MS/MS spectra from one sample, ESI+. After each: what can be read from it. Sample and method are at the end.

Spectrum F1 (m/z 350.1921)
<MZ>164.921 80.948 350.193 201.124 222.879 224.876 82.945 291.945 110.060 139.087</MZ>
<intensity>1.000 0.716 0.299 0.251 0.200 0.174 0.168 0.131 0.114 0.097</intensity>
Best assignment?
By mass alone: 139.087 C7H11N2O+, 110.060 C6H8NO+. Observed at 34 s.

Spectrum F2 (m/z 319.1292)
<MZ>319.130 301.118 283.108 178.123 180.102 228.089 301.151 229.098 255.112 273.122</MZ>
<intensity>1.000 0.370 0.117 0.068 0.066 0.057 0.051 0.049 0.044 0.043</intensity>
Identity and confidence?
Ion formula C16H19N2O5+; adduct and structure open. Observed at 117 s.

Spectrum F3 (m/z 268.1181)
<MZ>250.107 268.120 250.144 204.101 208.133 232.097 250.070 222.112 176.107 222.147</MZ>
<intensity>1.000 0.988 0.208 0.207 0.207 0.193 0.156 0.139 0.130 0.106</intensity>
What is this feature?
Neutral losses: 2 H2O to 232.097, CH2O2 to 222.112. Observed at 118 s.

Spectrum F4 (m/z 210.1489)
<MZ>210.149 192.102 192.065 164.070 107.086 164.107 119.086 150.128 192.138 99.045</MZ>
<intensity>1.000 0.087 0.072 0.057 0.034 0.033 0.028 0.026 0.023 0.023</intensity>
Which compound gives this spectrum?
Likely formula C12H19NO2 ([M+H]+, ion C12H20NO2+). Observed at 119 s.
Annotated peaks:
- 210.149 C12H20NO2+ precursor
- 164.107 C10H14NO+ (C2H6O lost)
- 150.128 C10H16N+ (C2H4O2 lost)
- 119.086 C9H11+ (C3H9NO2 lost)
- 107.086 C8H11+ (C4H9NO2 lost)
- 99.045 C5H7O2+ (C7H13N lost)

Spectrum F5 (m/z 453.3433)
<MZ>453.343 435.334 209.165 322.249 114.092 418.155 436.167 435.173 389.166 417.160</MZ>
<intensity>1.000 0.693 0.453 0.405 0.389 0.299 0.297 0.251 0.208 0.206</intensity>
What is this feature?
Ion formula C24H45N4O4+; adduct and structure open. Class: Lactams. A better scan would help confirm this. Observed at 267 s.
Annotated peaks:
- 453.343 C24H45N4O4+ precursor
- 435.334 C24H43N4O3+ (H2O lost)
- 209.165 C12H21N2O+
- 114.092 C6H12NO+

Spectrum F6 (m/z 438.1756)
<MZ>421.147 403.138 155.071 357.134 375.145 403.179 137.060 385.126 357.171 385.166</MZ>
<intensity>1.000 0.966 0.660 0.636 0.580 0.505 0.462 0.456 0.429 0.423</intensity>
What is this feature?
By mass alone: 155.071 C8H11O3+. Observed at 286 s.

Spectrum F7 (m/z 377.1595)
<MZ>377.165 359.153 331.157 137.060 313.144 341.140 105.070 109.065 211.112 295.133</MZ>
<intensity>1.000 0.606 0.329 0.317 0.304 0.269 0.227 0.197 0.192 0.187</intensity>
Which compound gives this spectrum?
Neutral losses: 2 H2O to 341.140, CH2O2 + H2O to 313.144. By mass alone: 109.065 C7H9O+, 105.070 C8H9+. Observed at 289 s.

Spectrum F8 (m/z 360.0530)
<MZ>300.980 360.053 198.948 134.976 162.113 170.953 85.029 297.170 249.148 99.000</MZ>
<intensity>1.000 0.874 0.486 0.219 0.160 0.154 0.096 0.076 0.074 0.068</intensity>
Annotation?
Neutral losses: C3H9N to 300.980. By mass alone: 85.029 C4H5O2+. Observed at 367 s.

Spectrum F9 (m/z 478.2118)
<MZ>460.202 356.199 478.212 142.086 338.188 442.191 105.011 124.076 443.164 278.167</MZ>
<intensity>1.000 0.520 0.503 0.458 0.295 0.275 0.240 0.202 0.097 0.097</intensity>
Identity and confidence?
Neutral losses: H2O to 460.202, 2 H2O to 442.191. By mass alone: 142.086 C7H12NO2+, 124.076 C7H10NO+. Tentative formulas, best first: C23H38Cl2NO5+ (94% of fragment height). Observed at 371 s.

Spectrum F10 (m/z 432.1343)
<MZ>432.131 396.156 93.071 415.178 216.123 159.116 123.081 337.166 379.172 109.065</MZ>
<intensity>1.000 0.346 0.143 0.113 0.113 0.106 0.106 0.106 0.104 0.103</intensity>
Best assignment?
By mass alone: 123.081 C8H11O+, 109.065 C7H9O+, 93.071 C7H9+. Observed at 372 s.

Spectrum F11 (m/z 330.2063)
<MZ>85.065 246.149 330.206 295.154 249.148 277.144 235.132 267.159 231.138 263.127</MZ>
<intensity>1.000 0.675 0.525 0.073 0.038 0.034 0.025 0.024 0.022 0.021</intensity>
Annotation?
Likely formula C20H27NO3 ([M+H]+, ion C20H28NO3+). Observed at 413 s.
Annotated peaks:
- 330.206 C20H28NO3+ precursor
- 246.149 C15H20NO2+ (C5H8O lost)
- 85.065 C5H9O+

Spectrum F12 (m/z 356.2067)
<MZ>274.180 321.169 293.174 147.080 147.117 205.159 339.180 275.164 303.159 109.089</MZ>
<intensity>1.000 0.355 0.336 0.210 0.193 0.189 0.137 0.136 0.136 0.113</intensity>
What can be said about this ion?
Best ion formula, uncertain: C18H30NO6+. Observed at 440 s.
Annotated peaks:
- 274.180 C17H24NO2+ (CH6O4 lost)
- 205.159 C14H21O+ (C4H9NO5 lost)
- 147.117 C11H15+
- 147.080 C10H11O+

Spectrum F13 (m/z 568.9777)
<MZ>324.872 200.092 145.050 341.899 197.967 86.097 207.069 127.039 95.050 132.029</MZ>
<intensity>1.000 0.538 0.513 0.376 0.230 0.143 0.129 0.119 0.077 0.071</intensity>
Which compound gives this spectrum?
By mass alone: 127.039 C6H7O3+, 95.050 C6H7O+, 86.097 C5H12N+. Observed at 446 s.

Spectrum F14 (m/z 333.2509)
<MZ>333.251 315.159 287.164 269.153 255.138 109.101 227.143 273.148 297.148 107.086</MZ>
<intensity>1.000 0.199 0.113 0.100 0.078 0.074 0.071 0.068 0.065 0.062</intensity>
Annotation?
Ion formula C18H34N2NaO2+; adduct and structure open. This ion alone may not settle the call. Observed at 468 s.

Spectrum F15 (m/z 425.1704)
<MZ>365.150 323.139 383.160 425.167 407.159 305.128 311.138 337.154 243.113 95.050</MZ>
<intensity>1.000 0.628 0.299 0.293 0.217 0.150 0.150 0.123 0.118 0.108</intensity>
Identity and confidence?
Likely formula C23H24N2O6 ([M+H]+, ion C23H25N2O6+). Observed at 469 s.
Annotated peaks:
- 425.167 C23H25N2O6+ precursor
- 383.160 C21H23N2O5+ (C2H2O lost)
- 365.150 C21H21N2O4+ (C2H4O2 lost)
- 311.138 C15H21NO6+•
- 305.128 C16H19NO5+•
- 243.113 C14H15N2O2+ (C9H10O4 lost)
- 95.050 C6H7O+

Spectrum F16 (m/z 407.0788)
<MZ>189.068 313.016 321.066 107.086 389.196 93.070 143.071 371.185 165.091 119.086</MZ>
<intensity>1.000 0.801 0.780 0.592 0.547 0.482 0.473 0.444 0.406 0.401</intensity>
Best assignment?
By mass alone: 143.071 C7H11O3+, 119.086 C9H11+, 107.086 C8H11+, 93.070 C7H9+. Observed at 474 s.

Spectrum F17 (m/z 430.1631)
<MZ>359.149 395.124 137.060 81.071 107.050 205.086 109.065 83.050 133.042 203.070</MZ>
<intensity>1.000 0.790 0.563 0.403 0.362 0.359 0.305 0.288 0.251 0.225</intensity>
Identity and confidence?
By mass alone: 109.065 C7H9O+, 107.050 C7H7O+, 83.050 C5H7O+, 81.071 C6H9+. Observed at 479 s.

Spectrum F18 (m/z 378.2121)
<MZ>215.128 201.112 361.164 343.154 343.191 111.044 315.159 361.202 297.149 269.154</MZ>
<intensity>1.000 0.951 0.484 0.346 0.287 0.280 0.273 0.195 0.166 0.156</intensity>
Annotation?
By mass alone: 111.044 C6H7O2+. Observed at 488 s.

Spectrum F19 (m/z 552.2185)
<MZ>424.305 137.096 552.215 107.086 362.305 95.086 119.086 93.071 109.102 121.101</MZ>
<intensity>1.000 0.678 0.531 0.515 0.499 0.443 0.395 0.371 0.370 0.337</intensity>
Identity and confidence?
By mass alone: 137.096 C9H13O+, 121.101 C9H13+, 119.086 C9H11+, 109.102 C8H13+, 107.086 C8H11+, 95.086 C7H11+, 93.071 C7H9+. Observed at 488 s.

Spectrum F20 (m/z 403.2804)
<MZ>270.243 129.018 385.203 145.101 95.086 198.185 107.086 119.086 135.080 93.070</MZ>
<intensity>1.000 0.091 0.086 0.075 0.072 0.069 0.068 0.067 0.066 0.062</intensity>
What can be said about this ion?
Best ion formula, uncertain: C20H39N2O6+. A better scan would help confirm this. Observed at 489 s.
Annotated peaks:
- 270.243 C16H32NO2+ (C4H7NO4 lost)
- 198.185 C12H24NO+
- 135.080 C9H11O+
- 129.018 C5H5O4+
- 119.086 C9H11+
- 107.086 C8H11+
- 95.086 C7H11+
- 93.070 C7H9+

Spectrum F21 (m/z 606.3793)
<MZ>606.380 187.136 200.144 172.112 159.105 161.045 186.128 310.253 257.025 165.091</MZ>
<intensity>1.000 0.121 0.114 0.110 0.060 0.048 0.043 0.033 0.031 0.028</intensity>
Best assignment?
By mass alone: 172.112 C12H14N+. Observed at 500 s.

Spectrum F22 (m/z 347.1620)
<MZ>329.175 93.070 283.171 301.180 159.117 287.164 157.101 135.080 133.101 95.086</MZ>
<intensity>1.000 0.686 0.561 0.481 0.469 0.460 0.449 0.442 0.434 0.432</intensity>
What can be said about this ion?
By mass alone: 159.117 C12H15+, 157.101 C12H13+, 95.086 C7H11+, 93.070 C7H9+. Observed at 517 s.

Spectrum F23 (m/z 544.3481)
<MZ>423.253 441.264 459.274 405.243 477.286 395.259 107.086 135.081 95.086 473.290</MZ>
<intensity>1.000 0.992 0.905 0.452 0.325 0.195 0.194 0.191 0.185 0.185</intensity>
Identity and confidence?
Likely formula C28H46O9 ([M+NH4]+, ion C28H50NO9+). Observed at 522 s.
Annotated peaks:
- 477.286 C27H41O7+ (CH9NO2 lost)
- 473.290 C28H41O6+ (H9NO3 lost)
- 459.274 C27H39O6+ (CH11NO3 lost)
- 441.264 C27H37O5+ (CH13NO4 lost)
- 395.259 C26H35O3+ (C2H15NO6 lost)
- 135.081 C9H11O+
- 107.086 C8H11+
- 95.086 C7H11+

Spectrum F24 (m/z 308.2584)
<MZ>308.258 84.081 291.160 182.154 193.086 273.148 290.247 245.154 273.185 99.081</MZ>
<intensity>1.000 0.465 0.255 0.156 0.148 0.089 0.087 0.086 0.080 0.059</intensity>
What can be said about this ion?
Likely formula C19H33NO2 ([M+H]+, ion C19H34NO2+). Observed at 532 s.

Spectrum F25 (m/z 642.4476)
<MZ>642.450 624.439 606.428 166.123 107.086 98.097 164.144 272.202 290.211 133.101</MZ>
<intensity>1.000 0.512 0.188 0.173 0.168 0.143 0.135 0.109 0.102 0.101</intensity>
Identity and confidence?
Best ion formula, uncertain: C37H60N3O6+. Observed at 540 s.
Annotated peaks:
- 642.450 C37H60N3O6+ precursor
- 624.439 C37H58N3O5+ (H2O lost)
- 606.428 C37H56N3O4+ (2 H2O lost)
- 272.202 C18H26NO+
- 166.123 C10H16NO+
- 164.144 C11H18N+
- 107.086 C8H11+
- 98.097 C6H12N+

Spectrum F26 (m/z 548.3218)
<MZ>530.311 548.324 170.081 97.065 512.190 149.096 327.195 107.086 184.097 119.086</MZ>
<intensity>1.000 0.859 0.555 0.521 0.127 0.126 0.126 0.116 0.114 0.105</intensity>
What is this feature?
Ion formula C30H46NO8+; adduct and structure open. Observed at 544 s.
Annotated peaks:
- 548.324 C30H46NO8+ precursor
- 184.097 C9H14NO3+
- 170.081 C8H12NO3+
- 149.096 C10H13O+
- 119.086 C9H11+
- 107.086 C8H11+
- 97.065 C6H9O+

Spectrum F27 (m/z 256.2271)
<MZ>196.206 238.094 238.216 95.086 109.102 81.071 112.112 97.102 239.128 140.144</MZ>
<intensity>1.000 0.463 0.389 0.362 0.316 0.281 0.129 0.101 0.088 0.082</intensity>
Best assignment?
Likely formula C15H29NO2 ([M+H]+, ion C15H30NO2+). Observed at 547 s.
Annotated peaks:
- 196.206 C13H26N+ (C2H4O2 lost)
- 140.144 C9H18N+ (C6H12O2 lost)
- 112.112 C7H14N+ (C8H16O2 lost)
- 109.102 C8H13+ (C7H17NO2 lost)
- 97.102 C7H13+ (C8H17NO2 lost)
- 95.086 C7H11+ (C8H19NO2 lost)
- 81.071 C6H9+ (C9H21NO2 lost)

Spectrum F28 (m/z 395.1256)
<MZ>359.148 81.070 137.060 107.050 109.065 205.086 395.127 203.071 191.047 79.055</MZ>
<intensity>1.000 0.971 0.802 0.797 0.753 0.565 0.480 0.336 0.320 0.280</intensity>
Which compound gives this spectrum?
By mass alone: 109.065 C7H9O+, 107.050 C7H7O+, 81.070 C6H9+, 79.055 C6H7+. Observed at 552 s.

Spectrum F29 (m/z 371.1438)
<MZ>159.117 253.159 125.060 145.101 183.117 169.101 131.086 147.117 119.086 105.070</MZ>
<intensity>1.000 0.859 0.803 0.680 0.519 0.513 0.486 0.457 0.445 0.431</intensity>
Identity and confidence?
By mass alone: 169.101 C13H13+, 159.117 C12H15+, 147.117 C11H15+, 131.086 C10H11+, 125.060 C7H9O2+, 119.086 C9H11+, 105.070 C8H9+. Observed at 555 s.

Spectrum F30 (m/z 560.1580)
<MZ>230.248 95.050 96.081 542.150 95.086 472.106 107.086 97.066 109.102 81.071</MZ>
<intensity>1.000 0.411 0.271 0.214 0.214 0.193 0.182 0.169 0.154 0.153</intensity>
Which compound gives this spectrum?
Neutral losses: H2O to 542.150. By mass alone: 109.102 C8H13+, 107.086 C8H11+, 97.066 C6H9O+, 96.081 C6H10N+, 95.086 C7H11+, 95.050 C6H7O+, 81.071 C6H9+. Tentative formulas, best first: C16H35NO18P+ (100% of fragment height). Observed at 562 s.

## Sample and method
Source given for the study: environmental samples
Acquired on: Q Exactive
Preparation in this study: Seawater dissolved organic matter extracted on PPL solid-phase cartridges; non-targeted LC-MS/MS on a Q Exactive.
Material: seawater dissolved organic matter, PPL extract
Extract: PPL solid-phase extraction
Setting: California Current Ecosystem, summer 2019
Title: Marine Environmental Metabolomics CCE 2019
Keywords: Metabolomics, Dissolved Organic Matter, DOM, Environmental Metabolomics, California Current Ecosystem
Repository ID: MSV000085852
